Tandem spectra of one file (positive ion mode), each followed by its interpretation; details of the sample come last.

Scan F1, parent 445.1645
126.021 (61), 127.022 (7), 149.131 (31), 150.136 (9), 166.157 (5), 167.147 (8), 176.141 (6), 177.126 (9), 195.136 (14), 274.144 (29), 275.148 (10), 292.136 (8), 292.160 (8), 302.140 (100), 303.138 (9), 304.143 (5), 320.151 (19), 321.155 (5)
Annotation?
C16H33N2O8S2+; most likely C16H32N2O8S2 as [M+H]+. No structure assigned. Class: Fatty Acyls. (p = 0.85). Elutes at 170 s.
Peak assignments: 320.151 = C14H26NO5S+ (C2H7NO3S lost) | 303.138 = C13H23N2O4S+ (C3H10O4S lost) | 302.140 = C14H24NO4S+ (C2H9NO4S lost) | 292.160 = C13H26NO4S+ (C3H7NO4S lost) | 292.136 = C12H22NO7+ (C4H11NOS2 lost) | 274.144 = C13H24NO3S+ (C3H9NO5S lost) | 195.136 = C12H19O2+ | 177.126 = C12H17O+ | 149.131 = C11H17+ | 126.021 = C2H8NO3S+
Structure candidates for C16H32N2O8S2 [M+H]+, most likely first: O=C(CCCCCCCCCCC(=O)NCCS(=O)(=O)O)NCCS(=O)(=O)O (in silico): 0.20 | other: 0.80

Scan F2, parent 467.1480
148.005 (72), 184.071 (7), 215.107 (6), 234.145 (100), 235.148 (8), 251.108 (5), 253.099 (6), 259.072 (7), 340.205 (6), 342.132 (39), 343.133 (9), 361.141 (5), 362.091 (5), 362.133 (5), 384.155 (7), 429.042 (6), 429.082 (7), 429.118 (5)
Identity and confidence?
C16H32N2NaO8S2+; most likely C16H32N2O8S2 as [M+Na]+. No structure assigned. Class: Fatty Acyls. This ion alone may not settle the call. (p = 0.86). Elutes at 170 s.
Peak assignments: 362.091 = C11H24NO8S2+ (C5H8NNa lost) | 342.132 = C14H25NNaO5S+ (C2H7NO3S lost) | 259.072 = C8H16N2NaO4S+ | 234.145 = C12H21NNaO2+

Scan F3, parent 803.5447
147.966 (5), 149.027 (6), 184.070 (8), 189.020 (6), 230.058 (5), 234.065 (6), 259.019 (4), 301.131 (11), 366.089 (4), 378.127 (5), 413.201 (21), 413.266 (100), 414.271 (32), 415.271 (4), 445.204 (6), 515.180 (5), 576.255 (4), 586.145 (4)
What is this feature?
Best ion formula, uncertain: C48H76NaO8+. (p = 0.76). Elutes at 216 s.

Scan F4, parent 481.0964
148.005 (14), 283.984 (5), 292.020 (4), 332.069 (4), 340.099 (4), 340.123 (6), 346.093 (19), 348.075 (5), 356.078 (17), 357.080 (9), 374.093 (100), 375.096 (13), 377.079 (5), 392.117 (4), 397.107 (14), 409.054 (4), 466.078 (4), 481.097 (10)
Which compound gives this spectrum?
Ranked ion formulas (unconfirmed): C13H25N2O15S+ (score 0.10, explains 93%). Elutes at 155 s.

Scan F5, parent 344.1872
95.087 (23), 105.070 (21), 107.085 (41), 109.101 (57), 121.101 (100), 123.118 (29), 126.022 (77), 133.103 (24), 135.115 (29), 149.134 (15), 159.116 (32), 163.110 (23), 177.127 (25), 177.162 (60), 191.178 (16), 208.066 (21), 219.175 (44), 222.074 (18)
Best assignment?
Best ion formula, uncertain: C17H30NO4S+. (p = 0.55). Elutes at 225 s.
Peak assignments: 219.175 = C15H23O+ (C2H7NO3S lost) | 191.178 = C14H23+ (C3H7NO4S lost) | 177.162 = C13H21+ (C4H9NO4S lost) | 177.127 = C12H17O+ (C5H13NO3S lost) | 163.110 = C11H15O+ (C6H15NO3S lost) | 159.116 = C12H15+ (C5H15NO4S lost) | 135.115 = C10H15+ | 126.022 = C2H8NO3S+ | 123.118 = C9H15+ | 121.101 = C9H13+ | 109.101 = C8H13+ | 107.085 = C8H11+ | 105.070 = C8H9+ | 95.087 = C7H11+

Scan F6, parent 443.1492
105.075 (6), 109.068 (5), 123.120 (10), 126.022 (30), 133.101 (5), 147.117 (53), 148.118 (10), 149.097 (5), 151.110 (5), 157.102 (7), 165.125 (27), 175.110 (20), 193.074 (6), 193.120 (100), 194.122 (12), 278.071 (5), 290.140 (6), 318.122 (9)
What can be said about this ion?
Fragments with one fitting formula: 157.102 C12H13+, 147.117 C11H15+, 133.101 C10H13+. Elutes at 147 s.

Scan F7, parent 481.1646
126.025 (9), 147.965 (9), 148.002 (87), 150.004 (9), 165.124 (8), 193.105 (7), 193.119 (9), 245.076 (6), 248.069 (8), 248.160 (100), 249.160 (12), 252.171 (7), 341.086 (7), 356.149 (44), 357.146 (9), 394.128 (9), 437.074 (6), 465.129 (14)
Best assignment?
C17H34N2NaO8S2+; most likely C17H34N2O8S2 as [M+Na]+. No structure assigned. This ion alone may not settle the call. (p = 0.87). Elutes at 192 s.
Peak assignments: 465.129 = C16H30N2NaO8S2+ (CH4 lost) | 356.149 = C15H27NNaO5S+ (C2H7NO3S lost) | 248.160 = C13H23NNaO2+

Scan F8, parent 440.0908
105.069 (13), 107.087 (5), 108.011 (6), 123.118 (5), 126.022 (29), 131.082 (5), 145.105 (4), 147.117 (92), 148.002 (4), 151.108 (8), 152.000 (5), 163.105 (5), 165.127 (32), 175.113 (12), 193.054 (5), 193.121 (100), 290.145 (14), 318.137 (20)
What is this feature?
Fragments with one fitting formula: 147.117 C11H15+, 123.118 C9H15+. Elutes at 154 s.

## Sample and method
Source given for the study: animalia
Instrument: maXis
Preparation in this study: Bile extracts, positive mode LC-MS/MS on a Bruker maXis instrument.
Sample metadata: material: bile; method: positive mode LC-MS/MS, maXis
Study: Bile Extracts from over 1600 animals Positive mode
